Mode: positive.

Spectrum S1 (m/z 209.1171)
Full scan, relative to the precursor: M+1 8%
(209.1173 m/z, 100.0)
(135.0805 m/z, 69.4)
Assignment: Best ion formula, uncertain: C12H17O3+. Eluted at 4.5 min. Collision energy 23.
Fragment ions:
- m/z 135.0805 C9H11O+ loss of C3H6O2
- m/z 209.1173 C12H17O3+ (precursor)
Chance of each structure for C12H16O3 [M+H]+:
- ethyl 2-(4-methoxyphenyl)propanoate, CCOC(=O)C(C)c1ccc(OC)cc1 (11%)
- none of these (89%)

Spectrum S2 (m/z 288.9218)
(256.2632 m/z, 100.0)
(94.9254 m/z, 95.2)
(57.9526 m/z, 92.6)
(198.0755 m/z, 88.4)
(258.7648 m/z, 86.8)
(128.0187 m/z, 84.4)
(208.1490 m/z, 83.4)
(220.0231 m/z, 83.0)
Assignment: Likely inorganic or metal-containing ion. A better scan would help confirm this. Eluted at 4.5 min. Collision energy 23.

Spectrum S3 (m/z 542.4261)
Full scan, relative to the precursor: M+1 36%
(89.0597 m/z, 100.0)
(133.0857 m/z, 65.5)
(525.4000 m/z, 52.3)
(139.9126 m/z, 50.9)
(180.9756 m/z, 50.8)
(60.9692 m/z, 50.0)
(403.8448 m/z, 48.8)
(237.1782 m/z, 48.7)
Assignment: Best ion formula, uncertain: C27H60NO9+. Much of the strong signal is not assigned to this ion. Eluted at 4.5 min. Collision energy 23.

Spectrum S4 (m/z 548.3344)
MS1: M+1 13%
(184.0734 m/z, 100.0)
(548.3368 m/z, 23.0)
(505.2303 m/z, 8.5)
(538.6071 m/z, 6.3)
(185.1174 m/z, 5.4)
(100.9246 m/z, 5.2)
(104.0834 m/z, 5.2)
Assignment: Best ion formula, uncertain: C27H51NO8P+. Eluted at 4.5 min. Collision energy 23.
Fragment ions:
- m/z 184.0734 C5H15NO4P+
- m/z 185.1174 C10H17O3+
- m/z 548.3368 C27H51NO8P+ (precursor)

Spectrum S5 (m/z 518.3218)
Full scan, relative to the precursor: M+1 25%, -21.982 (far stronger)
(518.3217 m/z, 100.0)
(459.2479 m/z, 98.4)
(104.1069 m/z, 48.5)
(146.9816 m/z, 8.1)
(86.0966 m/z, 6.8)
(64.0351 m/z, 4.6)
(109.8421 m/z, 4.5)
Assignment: Probably LPC 16:0, C24H50NO7P, as [M+Na]+. Eluted at 4.5 min. Collision energy 23.
Fragment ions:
- m/z 86.0966 C5H12N+
- m/z 104.1069 C5H14NO+
- m/z 146.9816 C2H5NaO4P+
- m/z 459.2479 C21H41NaO7P+ loss of C3H9N
- m/z 518.3217 C24H50NNaO7P+ (precursor)

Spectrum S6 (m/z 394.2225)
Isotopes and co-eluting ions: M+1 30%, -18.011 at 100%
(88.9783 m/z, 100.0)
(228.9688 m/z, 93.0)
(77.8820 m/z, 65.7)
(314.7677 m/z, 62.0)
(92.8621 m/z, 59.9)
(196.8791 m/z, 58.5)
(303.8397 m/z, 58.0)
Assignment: Best ion formula, uncertain: C21H32NO6+. A better scan would help confirm this. Much of the strong signal is not assigned to this ion. Eluted at 4.6 min. Collision energy 23.

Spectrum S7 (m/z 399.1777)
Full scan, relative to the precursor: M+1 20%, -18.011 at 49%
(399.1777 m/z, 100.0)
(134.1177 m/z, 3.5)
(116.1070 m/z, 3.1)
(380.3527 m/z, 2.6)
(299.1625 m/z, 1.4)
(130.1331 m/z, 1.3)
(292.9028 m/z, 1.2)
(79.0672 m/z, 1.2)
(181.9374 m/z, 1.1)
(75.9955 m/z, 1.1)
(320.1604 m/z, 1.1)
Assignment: Best ion formula, uncertain: C21H28NaO6+. Another ion of the same compound would help confirm this. Eluted at 4.6 min. Collision energy 23.

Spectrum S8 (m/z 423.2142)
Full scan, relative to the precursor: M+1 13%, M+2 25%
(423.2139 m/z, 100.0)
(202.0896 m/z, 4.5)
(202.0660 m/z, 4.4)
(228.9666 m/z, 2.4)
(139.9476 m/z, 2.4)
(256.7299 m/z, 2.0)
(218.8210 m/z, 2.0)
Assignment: Best ion formula, uncertain: C24H32NaO5+. Another ion of the same compound would help confirm this. Eluted at 4.6 min. Collision energy 23.

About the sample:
Species: Homo sapiens
Acquired on: Thermo Orbitrap Exploris 240
Treatment: HCMV infection (TB40/E-GFP)
Time: 72 hours post infection
Strain: HFF-hTERT fibroblasts
Material: cultured fibroblast cells
Sample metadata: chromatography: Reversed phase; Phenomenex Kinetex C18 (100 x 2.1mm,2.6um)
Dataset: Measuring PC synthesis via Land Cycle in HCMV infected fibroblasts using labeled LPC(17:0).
